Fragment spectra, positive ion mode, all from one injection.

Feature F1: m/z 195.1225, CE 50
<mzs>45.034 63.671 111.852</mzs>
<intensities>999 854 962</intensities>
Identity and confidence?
Tentative composition C8H19O5+. A better scan would help confirm this. Some main peaks are unassigned, so the spectrum may be mixed. The spectrum may be mixed. Eluted at 1141 s.

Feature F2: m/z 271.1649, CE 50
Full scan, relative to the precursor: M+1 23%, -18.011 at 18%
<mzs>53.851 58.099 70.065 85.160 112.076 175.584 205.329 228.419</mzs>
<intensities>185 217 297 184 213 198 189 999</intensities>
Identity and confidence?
Tentative composition C13H23N2O4+. Some main peaks are unassigned, so the spectrum may be mixed. Eluted at 1143 s.

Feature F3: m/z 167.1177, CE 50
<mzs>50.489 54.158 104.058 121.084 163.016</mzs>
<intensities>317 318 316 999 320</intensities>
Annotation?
Ion formula C9H15N2O+; adduct and structure open. Possibly formed in the source. Some main peaks are unassigned, so the spectrum may be mixed. The spectrum may be mixed. Eluted at 1143 s.

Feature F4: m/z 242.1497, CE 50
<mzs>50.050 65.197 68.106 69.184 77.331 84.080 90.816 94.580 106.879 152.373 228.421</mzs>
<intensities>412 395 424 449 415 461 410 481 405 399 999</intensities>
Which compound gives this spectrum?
Ion formula C11H20N3O3+; adduct and structure open. Another ion of the same compound would help confirm this. Some main peaks are unassigned, so the spectrum may be mixed. The spectrum may be mixed. Eluted at 1148 s.

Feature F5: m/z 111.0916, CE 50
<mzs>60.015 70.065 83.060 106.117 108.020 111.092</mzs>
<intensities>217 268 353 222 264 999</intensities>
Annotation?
Ion formula C6H11N2+; adduct and structure open. The spectrum may be mixed. Eluted at 1149 s.

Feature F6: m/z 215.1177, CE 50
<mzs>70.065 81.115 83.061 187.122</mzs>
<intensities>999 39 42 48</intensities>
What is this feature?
C13H15N2O+; most likely C13H14N2O as [M+H]+. No structure assigned. (p = 0.76) The spectrum may be mixed. Eluted at 1149 s.
Peak formulas, by exact mass: 187.122: C12H15N2+ (CO lost); 83.061: C4H7N2+; 70.065: C4H8N+

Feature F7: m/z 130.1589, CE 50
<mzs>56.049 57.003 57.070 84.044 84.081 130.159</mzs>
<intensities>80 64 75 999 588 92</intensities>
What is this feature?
Tentative composition C8H20N+. Some main peaks are unassigned, so the spectrum may be mixed. The spectrum may be mixed. Eluted at 1151 s.

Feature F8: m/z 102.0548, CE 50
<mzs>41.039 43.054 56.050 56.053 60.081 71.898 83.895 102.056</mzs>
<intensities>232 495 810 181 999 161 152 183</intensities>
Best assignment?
Ion formula C4H8NO2+; adduct and structure open. Possibly formed in the source. (p = 0.99) The spectrum may be mixed. Eluted at 1152 s.
Peak formulas, by exact mass: 102.056: C4H8NO2+ precursor; 56.050: C3H6N+ (CH2O2 lost); 43.054: C3H7+ (CHNO2 lost); 41.039: C3H5+ (CH3NO2 lost)

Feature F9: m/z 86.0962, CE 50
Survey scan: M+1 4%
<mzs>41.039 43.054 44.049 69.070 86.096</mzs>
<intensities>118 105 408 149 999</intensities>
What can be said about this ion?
C5H12N+; most likely C5H11N as [M+H]+. No structure assigned. (p = 0.74). Eluted at 1155 s.
Structure candidates for C5H11N [M+H]+, most likely first: pentan-2-imine, CCCC(C)=N, p=14%; 2-methylbutan-1-imine, CCC(C)C=N, p=3%; not listed, p=83%
Peak formulas, by exact mass: 86.096: C5H12N+ precursor; 69.070: C5H9+ (NH3 lost); 44.049: C2H6N+ (C3H6 lost); 43.054: C3H7+ (C2H5N lost); 41.039: C3H5+ (C2H7N lost)

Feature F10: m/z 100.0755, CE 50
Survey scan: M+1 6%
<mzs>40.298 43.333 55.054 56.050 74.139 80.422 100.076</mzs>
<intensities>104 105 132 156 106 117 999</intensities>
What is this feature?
Ion formula C5H10NO+; adduct and structure open. Eluted at 1157 s.

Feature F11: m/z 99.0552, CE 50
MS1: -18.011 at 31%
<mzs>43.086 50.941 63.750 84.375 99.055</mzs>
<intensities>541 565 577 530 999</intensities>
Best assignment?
Tentative composition C4H7N2O+. Possibly formed in the source. Some main peaks are unassigned, so the spectrum may be mixed. Eluted at 1161 s.

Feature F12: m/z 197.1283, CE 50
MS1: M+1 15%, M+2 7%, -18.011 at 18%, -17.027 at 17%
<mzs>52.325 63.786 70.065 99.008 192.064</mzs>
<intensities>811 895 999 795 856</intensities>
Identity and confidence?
Tentative composition C10H17N2O2+. Some main peaks are unassigned, so the spectrum may be mixed. Eluted at 1165 s.

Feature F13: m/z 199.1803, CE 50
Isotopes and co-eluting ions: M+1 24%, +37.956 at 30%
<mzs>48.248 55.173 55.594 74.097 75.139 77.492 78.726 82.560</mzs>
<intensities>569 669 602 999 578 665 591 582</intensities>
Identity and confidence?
Ion formula C11H23N2O+; adduct and structure open. A better scan would help confirm this. Some main peaks are unassigned, so the spectrum may be mixed. Eluted at 1168 s.

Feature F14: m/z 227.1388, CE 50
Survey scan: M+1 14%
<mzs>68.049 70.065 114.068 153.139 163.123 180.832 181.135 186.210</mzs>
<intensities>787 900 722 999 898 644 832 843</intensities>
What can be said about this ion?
Tentative composition C11H19N2O3+. (p = 0.79). Eluted at 1170 s.
Peak formulas, by exact mass: 163.123: C10H15N2+ (CH2O2 + H2O lost); 153.139: C9H17N2+ (C2H2O3 lost); 70.065: C4H8N+; 68.049: C4H6N+

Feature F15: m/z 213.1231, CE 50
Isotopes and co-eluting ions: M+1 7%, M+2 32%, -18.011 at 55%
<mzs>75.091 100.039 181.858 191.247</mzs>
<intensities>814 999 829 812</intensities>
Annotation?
Ion formula C10H17N2O3+; adduct and structure open. A better scan would help confirm this. (p = 0.97). Eluted at 1170 s.
Peak formulas, by exact mass: 100.039: C4H6NO2+; 75.091: C3H11N2+

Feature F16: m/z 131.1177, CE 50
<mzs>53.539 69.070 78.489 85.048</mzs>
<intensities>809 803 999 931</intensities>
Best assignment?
Ion formula C6H15N2O+; adduct and structure open. A better scan would help confirm this. Some main peaks are unassigned, so the spectrum may be mixed. The spectrum may be mixed. Eluted at 1171 s.

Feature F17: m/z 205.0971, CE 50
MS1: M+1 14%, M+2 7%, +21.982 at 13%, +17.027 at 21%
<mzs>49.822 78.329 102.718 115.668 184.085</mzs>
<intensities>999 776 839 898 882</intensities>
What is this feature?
Ion formula C11H13N2O2+; adduct and structure open. A better scan would help confirm this. Some main peaks are unassigned, so the spectrum may be mixed. Eluted at 1173 s.

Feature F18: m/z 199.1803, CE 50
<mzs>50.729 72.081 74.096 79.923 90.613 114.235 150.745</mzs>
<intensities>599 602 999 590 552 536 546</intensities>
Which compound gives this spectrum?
Ion formula C11H23N2O+; adduct and structure open. Some main peaks are unassigned, so the spectrum may be mixed. The spectrum may be mixed. Eluted at 1174 s.

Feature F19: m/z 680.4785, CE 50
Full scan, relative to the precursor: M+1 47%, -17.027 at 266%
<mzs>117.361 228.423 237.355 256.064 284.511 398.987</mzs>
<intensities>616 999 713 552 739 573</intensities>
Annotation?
Ion formula C42H67NO4P+; adduct and structure open. Another ion of the same compound would help confirm this. Some main peaks are unassigned, so the spectrum may be mixed. Eluted at 1174 s.

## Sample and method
Instrument: Thermo Orbitrap Exploris 240
This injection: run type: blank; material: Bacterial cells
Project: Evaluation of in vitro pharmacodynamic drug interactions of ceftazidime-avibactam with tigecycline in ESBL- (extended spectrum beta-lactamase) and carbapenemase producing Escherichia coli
